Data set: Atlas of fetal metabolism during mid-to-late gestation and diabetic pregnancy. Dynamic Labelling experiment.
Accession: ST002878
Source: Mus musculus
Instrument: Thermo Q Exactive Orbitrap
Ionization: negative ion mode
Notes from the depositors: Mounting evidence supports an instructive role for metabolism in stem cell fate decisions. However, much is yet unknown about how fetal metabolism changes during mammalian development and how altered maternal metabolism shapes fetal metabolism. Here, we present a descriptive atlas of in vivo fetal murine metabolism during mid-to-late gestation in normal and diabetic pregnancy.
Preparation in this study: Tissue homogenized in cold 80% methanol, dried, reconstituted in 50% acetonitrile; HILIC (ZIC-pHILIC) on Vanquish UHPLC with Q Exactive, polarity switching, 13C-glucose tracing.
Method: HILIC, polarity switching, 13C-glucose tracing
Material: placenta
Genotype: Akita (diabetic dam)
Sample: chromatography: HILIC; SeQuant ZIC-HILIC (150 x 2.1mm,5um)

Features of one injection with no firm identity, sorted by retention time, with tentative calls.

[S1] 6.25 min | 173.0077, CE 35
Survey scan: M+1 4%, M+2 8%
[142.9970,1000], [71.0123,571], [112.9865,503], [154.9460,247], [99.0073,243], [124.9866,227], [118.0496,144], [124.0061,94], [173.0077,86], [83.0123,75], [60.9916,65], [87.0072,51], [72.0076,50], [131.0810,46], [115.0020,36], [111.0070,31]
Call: Best ion formula, uncertain: C6H5O6-. A better scan would help confirm this.

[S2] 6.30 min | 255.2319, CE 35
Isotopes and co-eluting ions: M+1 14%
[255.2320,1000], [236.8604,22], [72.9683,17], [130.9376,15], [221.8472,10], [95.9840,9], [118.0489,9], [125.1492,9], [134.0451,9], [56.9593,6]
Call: Best ion formula, uncertain: C16H31O2-.

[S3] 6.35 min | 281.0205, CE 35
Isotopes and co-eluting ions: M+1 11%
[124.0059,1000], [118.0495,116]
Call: Best ion formula, uncertain: C6H15ClO8P-. This ion alone may not settle the call.

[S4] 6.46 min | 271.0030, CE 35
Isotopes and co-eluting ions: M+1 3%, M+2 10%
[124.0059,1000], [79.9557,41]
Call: Best ion formula, uncertain: C4H12N2NaO6S2-. This ion alone may not settle the call. Much of the strong signal is not assigned to this ion.

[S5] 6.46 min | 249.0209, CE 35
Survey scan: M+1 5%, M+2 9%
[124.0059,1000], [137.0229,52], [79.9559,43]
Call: Best ion formula, uncertain: C4H13N2O6S2-. Much of the strong signal is not assigned to this ion.

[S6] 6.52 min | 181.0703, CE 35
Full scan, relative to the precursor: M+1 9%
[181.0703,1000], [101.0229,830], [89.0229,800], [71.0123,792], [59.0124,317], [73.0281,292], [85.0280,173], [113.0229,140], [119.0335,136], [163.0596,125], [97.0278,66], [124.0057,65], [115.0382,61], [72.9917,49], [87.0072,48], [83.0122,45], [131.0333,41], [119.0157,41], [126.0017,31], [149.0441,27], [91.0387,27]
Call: Best ion formula, uncertain: C6H13O6-. This spectrum alone may not be enough to confirm it. Much of the strong signal is not assigned to this ion.

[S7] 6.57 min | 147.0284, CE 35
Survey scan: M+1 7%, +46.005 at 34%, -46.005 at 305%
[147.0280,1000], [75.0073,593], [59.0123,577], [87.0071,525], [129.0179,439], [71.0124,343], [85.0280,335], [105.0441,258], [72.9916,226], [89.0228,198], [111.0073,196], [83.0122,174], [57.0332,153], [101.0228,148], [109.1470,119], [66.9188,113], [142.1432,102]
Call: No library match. Formula: undetermined. Mass differences fit H2O to 129.0179, 2 H2O to 111.0073, C2H4O2 to 87.0071, CH2O2 + H2O to 83.0122.

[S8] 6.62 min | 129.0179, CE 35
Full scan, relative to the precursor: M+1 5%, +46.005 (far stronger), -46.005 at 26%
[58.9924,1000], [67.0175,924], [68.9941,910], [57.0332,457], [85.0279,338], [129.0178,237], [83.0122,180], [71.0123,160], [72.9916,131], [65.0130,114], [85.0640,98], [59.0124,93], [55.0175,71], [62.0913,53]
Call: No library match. Formula: undetermined. Mass differences fit CO2 to 85.0279, CH2O2 to 83.0122.

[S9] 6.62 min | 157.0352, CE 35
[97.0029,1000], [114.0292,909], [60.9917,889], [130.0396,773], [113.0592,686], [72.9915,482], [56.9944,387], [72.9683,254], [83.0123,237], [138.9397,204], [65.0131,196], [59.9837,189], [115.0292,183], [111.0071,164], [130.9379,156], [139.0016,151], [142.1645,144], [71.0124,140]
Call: The ion is C4H5N4O3-. A better scan would help confirm this. The spectrum may be mixed.

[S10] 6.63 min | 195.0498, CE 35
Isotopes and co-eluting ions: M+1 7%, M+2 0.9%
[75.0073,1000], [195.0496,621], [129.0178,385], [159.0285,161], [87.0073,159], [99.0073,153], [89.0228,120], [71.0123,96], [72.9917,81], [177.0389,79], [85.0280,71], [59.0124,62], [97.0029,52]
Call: The ion is C6H11O7-. A better scan would help confirm this.

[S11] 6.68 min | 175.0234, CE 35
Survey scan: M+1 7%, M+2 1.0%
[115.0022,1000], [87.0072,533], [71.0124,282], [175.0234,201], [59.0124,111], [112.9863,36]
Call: Best ion formula, uncertain: C6H7O6-. This spectrum alone may not be enough to confirm it. Much of the strong signal is not assigned to this ion.

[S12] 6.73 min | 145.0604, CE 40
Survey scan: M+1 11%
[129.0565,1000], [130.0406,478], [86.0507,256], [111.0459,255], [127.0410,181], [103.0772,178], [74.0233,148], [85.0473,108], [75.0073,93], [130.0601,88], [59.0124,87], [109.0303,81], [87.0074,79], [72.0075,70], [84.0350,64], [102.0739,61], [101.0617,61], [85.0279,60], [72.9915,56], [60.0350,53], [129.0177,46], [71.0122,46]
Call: Best ion formula, uncertain: C5H9N2O3-. A better scan would help confirm this. Much of the strong signal is not assigned to this ion.

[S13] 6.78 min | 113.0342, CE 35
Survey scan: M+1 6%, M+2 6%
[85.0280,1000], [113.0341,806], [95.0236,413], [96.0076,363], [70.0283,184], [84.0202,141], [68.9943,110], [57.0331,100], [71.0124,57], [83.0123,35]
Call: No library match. Formula: undetermined. Mass differences fit NH3 to 96.0076, H2O to 95.0236, HNCO to 70.0283.

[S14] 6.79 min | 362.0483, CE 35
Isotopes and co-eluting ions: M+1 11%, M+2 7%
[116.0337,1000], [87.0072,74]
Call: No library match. Formula: undetermined.

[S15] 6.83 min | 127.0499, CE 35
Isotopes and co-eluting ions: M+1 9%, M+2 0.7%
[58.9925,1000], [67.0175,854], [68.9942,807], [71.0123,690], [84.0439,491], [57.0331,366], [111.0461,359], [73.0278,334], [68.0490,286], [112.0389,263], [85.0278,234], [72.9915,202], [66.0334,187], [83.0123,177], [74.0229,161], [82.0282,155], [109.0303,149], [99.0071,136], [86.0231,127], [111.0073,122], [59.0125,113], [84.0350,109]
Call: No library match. Formula: undetermined. Mass differences fit HNCO to 84.0439, CH3NO to 82.0282.
